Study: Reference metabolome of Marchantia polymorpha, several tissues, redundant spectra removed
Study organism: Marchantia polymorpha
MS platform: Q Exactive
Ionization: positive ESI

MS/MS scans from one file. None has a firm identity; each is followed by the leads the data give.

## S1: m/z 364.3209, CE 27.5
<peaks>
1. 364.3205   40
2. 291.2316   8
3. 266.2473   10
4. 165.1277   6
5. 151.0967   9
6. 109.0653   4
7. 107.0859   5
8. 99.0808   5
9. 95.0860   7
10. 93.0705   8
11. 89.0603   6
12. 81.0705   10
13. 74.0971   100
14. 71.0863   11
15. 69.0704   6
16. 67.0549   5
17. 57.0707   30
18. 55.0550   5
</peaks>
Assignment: Peaks explained: 74.0971 C4H12N+, 71.0863 C5H11+, 57.0707 C4H9+. Tentatively the lipid FA 19:3;O amide of isobutylamine (C23H41NO2, [M+H]+). (p = 0.56)

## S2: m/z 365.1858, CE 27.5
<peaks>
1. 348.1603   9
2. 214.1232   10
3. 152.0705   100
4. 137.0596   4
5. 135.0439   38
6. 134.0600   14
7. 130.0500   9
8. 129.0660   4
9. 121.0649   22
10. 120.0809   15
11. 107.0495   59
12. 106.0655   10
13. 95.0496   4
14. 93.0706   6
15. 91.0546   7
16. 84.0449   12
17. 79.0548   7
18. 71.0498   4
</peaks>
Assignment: Fragments: 152.0705 C8H10NO2+, 135.0439 C8H7O2+, 121.0649 C8H9O+, 107.0495 C7H7O+. Likely formula C22H24N2O3 ([M+H]+, ion C22H25N2O3+). (p = 0.89)

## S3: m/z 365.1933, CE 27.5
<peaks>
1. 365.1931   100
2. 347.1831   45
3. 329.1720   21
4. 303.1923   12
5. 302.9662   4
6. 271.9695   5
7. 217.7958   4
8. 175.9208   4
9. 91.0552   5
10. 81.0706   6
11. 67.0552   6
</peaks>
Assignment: Neutral losses: H2O to 347.1831, 2 H2O to 329.1720. Ion formula probably C18H30NaO6+. (p = 0.81).
Chance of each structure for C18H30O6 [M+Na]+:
- 2,3-Dinor-6-keto-prostaglandin F1 a, CCCCCC(O)C=CC1C(O)CC(O)C1CC(=O)CCC(=O)O (12%)
- none of these (88%)

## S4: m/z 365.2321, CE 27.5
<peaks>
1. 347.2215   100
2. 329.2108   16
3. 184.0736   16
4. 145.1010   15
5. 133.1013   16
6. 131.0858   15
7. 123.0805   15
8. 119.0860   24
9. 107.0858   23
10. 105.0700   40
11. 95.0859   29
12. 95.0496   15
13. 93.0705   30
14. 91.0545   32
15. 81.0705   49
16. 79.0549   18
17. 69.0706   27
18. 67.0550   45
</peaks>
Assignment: Neutral losses: H2O to 347.2215, 2 H2O to 329.2108. Low-mass fragments fit 105.0700 C8H9+, 95.0859 C7H11+, 93.0705 C7H9+, 91.0545 C7H7+, 81.0705 C6H9+. Possible markers: 91.0545 (benzyl or tropylium). Formula: undetermined. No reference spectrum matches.

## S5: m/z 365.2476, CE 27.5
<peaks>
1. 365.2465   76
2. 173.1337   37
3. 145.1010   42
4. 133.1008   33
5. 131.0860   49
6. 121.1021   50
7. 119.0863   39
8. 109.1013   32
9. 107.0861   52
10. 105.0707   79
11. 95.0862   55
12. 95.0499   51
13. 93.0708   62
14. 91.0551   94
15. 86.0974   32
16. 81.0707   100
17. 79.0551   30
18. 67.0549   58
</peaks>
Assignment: Low-mass fragments fit 131.0860 C10H11+, 119.0863 C9H11+, 107.0861 C8H11+, 95.0862 C7H11+, 95.0499 C6H7O+. Formula: undetermined. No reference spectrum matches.

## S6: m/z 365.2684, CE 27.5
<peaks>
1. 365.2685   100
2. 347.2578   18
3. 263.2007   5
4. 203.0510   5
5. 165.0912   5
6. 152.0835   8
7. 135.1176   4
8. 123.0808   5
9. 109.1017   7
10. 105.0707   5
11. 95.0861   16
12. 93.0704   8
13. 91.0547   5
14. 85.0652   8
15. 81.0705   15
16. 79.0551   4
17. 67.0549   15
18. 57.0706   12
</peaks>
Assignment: Neutral losses: H2O to 347.2578. Likely formula C22H36O4 ([M+H]+, ion C22H37O4+). (p = 0.86)

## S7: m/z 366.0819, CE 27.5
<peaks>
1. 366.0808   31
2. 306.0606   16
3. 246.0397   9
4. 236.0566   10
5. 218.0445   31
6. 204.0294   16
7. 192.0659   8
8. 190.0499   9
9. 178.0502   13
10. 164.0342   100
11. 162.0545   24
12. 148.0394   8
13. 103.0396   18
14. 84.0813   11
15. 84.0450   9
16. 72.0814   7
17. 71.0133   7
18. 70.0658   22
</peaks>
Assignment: Neutral losses: C2H4O2 to 306.0606, C6H10O5 to 204.0294. Ion formula probably C16H16NO9+. (p = 0.82)

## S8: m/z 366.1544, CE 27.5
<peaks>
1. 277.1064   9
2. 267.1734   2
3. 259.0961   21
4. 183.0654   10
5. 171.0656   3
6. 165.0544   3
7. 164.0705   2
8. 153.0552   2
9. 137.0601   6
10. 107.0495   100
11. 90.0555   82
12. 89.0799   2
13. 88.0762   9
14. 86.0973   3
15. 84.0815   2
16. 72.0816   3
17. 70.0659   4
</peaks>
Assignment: Low-mass fragments fit 137.0601 C8H9O2+, 107.0495 C7H7O+, 90.0555 C3H8NO2+, 88.0762 C4H10NO+. Formula: undetermined. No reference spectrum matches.

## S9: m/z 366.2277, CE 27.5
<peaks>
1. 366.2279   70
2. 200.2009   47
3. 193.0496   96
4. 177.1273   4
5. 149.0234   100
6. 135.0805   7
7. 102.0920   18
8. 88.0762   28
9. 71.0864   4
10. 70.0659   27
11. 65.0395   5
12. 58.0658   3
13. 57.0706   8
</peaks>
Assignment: Likely formula C20H31NO5 ([M+H]+, ion C20H32NO5+). (p = 0.71)

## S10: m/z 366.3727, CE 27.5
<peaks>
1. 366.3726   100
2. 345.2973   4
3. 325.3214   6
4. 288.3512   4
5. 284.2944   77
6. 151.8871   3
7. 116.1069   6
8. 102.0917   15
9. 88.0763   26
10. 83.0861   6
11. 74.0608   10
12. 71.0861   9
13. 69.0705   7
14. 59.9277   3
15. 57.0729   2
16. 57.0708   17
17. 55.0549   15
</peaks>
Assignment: Composition C24H48NO+; not identified further. (p = 1.00)

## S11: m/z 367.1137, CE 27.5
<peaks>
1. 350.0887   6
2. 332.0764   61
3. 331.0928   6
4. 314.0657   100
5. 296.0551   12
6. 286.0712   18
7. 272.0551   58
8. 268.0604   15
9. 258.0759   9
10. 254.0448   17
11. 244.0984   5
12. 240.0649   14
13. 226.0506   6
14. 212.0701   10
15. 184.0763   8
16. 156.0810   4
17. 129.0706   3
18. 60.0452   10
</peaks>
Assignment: Neutral losses: H2O + NH3 to 332.0764. Assigned ions: 332.0764 C16H14NO7+, 314.0657 C16H12NO6+, 272.0551 C14H10NO5+. Likely formula C16H18N2O8 ([M+H]+, ion C16H19N2O8+). (p = 0.84).
Chance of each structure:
- CC1OC2CC(O)C1(O)c1c2c(O)c(C(N)=O)c2nc(C(O)CO)oc12 as [M+H]+ (21%)
- O=C(O)Cc1c2c(cc3c1C(=O)NC1C3=CC(O)C(O)C1O)OCO2 as [M+NH4]+ (9%)
- none of these (70%)

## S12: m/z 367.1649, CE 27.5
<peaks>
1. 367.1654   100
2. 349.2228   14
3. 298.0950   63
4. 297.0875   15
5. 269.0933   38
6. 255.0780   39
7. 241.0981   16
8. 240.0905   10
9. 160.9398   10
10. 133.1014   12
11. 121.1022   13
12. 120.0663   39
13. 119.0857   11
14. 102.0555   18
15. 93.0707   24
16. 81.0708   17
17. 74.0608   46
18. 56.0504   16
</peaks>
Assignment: Ion formula probably C21H23N2O4+. (p = 0.79)

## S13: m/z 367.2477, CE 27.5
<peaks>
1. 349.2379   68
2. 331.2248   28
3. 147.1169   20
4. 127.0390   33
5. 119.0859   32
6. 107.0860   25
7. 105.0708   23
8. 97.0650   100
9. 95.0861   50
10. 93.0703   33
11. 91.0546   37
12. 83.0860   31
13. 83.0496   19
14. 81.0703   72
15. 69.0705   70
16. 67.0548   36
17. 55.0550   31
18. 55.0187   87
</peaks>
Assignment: Neutral losses: H2O to 349.2379. Likely formula C21H34O5 ([M+H]+, ion C21H35O5+). (p = 0.84).
Chance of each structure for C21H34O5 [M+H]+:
- Isomuronic acid, CC(=O)CCCCCCCCCCCCCC1OC(=O)C(C)=C1C(=O)O (24%)
- none of these (76%)

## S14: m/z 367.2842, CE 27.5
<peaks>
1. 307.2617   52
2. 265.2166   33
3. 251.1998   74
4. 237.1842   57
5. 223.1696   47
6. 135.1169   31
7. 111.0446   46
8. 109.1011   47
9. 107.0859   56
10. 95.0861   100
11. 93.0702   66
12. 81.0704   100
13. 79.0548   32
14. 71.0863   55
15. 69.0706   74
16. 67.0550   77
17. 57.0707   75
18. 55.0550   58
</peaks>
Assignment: Likely formula C22H38O4 ([M+H]+, ion C22H39O4+). (p = 0.84)

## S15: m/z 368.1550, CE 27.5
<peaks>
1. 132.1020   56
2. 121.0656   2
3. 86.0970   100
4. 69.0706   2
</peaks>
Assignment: Low-mass fragments fit 132.1020 C6H14NO2+, 86.0970 C5H12N+. Possible markers: 86.0970 (leucine or isoleucine immonium). Candidate ion formulas, none certain: C14H26NO10+, score 0.89. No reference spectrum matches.

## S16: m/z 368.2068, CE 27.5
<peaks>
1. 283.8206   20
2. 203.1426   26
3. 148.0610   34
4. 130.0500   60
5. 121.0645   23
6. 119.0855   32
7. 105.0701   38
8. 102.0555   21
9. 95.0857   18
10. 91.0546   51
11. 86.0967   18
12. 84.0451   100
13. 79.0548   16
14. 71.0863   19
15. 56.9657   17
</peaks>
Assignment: Peaks explained: 130.0500 C5H8NO3+, 105.0701 C8H9+, 91.0546 C7H7+, 84.0451 C4H6NO+. Likely formula C19H29NO6 ([M+H]+, ion C19H30NO6+). Likely class: Carboxylic acids and derivatives. (p = 0.78)

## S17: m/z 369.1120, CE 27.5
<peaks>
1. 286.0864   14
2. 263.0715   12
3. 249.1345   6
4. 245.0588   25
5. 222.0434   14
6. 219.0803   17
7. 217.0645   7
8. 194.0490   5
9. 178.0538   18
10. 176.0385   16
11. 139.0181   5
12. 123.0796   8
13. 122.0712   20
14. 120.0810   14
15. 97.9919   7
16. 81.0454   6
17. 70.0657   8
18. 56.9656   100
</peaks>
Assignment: Low-mass fragments fit 122.0712 C6H8N3+, 120.0810 C8H10N+, 81.0454 C4H5N2+, 70.0657 C4H8N+. Formula: undetermined. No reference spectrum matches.

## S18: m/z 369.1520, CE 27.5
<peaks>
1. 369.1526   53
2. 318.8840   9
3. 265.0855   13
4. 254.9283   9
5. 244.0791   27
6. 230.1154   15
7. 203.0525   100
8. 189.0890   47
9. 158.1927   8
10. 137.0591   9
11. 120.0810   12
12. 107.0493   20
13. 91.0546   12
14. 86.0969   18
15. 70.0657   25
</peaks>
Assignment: Neutral losses: C6H12O6 to 189.0890. Low-mass fragments fit 120.0810 C8H10N+, 107.0493 C7H7O+, 91.0546 C7H7+, 86.0969 C5H12N+, 70.0657 C4H8N+. Possible markers: 86.0969 (leucine or isoleucine immonium), 70.0657 (proline immonium). Formula: undetermined. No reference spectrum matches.

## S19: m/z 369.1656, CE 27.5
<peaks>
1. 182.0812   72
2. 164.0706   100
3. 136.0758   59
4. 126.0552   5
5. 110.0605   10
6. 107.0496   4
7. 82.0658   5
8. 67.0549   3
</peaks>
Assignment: Candidate ion formulas, none certain: C17H25N2O7+, score 0.86. Top candidate: [M+H]+ of C17H24N2O7. If C17H25N2O7+: assigned ions: 182.0812 C9H12NO3+, 164.0706 C9H10NO2+, 136.0758 C8H10NO+, 110.0605 C6H8NO+. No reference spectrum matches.

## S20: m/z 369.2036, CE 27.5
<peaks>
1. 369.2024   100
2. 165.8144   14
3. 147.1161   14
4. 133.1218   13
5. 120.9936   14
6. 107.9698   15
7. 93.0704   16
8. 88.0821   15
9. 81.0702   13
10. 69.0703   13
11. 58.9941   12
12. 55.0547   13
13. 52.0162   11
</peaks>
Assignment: Fragment formulas: 133.1218 C7H17O2+, 93.0704 C7H9+, 81.0702 C6H9+, 69.0703 C5H9+. Ion formula probably C21H30NaO4+.

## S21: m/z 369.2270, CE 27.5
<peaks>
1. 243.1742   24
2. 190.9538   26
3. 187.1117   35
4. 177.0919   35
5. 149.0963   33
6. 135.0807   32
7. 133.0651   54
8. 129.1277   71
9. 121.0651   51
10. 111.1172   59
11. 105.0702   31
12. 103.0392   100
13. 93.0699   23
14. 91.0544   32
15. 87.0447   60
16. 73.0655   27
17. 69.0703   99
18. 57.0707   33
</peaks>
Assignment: Candidate ion formulas, none certain: C20H33O6+, score 0.74. If C20H33O6+: fragments: 129.1277 C8H17O+, 103.0392 C4H7O3+, 87.0447 C4H7O2+, 69.0703 C5H9+. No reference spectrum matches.

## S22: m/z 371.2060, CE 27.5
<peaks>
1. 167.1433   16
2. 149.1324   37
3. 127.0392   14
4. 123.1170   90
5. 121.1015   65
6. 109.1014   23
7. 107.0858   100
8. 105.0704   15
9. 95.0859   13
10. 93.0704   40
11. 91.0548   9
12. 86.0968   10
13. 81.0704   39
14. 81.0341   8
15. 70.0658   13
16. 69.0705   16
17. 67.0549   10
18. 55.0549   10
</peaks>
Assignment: Low-mass fragments fit 123.1170 C9H15+, 121.1015 C9H13+, 107.0858 C8H11+, 93.0704 C7H9+, 81.0704 C6H9+. Formula: undetermined. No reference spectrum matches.

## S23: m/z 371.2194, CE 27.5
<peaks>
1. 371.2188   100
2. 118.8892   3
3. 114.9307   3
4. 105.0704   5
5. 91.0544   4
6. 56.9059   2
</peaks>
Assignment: Ion formula probably C21H32NaO4+.

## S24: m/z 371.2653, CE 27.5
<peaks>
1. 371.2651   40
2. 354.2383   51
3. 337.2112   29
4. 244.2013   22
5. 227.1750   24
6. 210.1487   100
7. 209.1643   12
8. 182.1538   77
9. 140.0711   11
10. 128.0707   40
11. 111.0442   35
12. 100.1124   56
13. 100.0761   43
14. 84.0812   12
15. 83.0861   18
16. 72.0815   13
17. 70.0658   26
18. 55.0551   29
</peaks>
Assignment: Likely formula C18H34N4O4 ([M+H]+, ion C18H35N4O4+). (p = 0.86).
Chance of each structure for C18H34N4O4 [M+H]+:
- N'-[6-[(6-amino-6-oxohexanoyl)amino]hexyl]hexanediamide, NC(=O)CCCCC(=O)NCCCCCCNC(=O)CCCCC(N)=O (50%)
- none of these (50%)

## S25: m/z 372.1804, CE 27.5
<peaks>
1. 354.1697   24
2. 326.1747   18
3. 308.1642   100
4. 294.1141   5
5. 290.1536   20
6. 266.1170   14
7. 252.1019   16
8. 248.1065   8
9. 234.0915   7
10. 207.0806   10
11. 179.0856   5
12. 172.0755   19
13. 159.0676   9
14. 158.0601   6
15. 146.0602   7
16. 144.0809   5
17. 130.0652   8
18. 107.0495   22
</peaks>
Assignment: Neutral losses: H2O to 354.1697, CH2O2 to 326.1747, CH2O2 + H2O to 308.1642. Assigned ions: 252.1019 C16H14NO2+, 207.0806 C15H11O+, 172.0755 C11H10NO+, 146.0602 C9H8NO+, 130.0652 C9H8N+, 107.0495 C7H7O+. Likely formula C21H25NO5 ([M+H]+, ion C21H26NO5+).
